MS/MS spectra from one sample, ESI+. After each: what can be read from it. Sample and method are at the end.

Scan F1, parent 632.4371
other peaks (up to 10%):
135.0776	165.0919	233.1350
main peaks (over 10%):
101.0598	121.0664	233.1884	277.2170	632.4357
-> Tentatively CCCCCCCCc1ccc(OCCOCCOCCOCCOCCOCCOCCOCCC(=O)OCC)cc1 or a related isomer (C33H58O10, [M+NH4]+). Confidence 0.51. Observed at 444 s.
Ranked candidates for C33H58O10 [M+NH4]+: CCC(=O)OCCOCCOCCOCCOCCOCCOCCOCCOc1ccc(C(C)(C)CC(C)(C)C)cc1 (in silico): 0.08; CCCCCCCCc1ccc(OCCOCCOCCOCCOCCOCCOCCOCCC(=O)OCC)cc1: 0.03; none of these: 0.89
Peak formulas, by exact mass: 101.0598 = C5H9O2+; 233.1884 = C16H25O+; 277.2170 = C18H29O2+; 632.4357 = precursor

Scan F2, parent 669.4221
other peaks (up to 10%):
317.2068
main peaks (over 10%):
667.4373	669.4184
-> Best ion formula, uncertain: C34H62NaO11+. This ion alone may not settle the call. Observed at 446 s.

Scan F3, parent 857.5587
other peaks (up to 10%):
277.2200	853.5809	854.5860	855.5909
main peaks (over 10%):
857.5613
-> Best ion formula, uncertain: C44H82NaO14+. This ion alone may not settle the call. Observed at 459 s.

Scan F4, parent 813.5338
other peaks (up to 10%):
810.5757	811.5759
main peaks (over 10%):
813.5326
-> Composition C42H78NaO13+; not identified further. This ion alone may not settle the call. Observed at 461 s.

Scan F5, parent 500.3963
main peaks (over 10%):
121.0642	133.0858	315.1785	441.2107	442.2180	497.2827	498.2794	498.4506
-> Composition C28H54NO6+; not identified further. This scan alone may not settle the call. Some main peaks are unassigned, so the spectrum may be mixed. Observed at 469 s.

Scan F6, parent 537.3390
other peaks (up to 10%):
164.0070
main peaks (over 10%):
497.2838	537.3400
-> Likely siloxane background ion. This scan alone may not settle the call. Confidence 0.93. Observed at 490 s.

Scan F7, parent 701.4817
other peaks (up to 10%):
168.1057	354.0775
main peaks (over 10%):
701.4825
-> Best ion formula, uncertain: C36H70NaO11+. This ion alone may not settle the call. Observed at 497 s.

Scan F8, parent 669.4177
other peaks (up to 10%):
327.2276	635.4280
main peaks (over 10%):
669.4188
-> Best ion formula, uncertain: C34H62NaO11+. This ion alone may not settle the call. Observed at 502 s.

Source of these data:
Organism: Homo sapiens
Instrument: maXis
Preparation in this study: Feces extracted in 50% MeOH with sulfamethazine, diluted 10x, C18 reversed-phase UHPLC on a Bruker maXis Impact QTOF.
Material: feces
Treatment: with buffer
Clinical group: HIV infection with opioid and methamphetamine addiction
Extract: 50% methanol
Method: C18 RP-UHPLC, Bruker maXis Impact
Project: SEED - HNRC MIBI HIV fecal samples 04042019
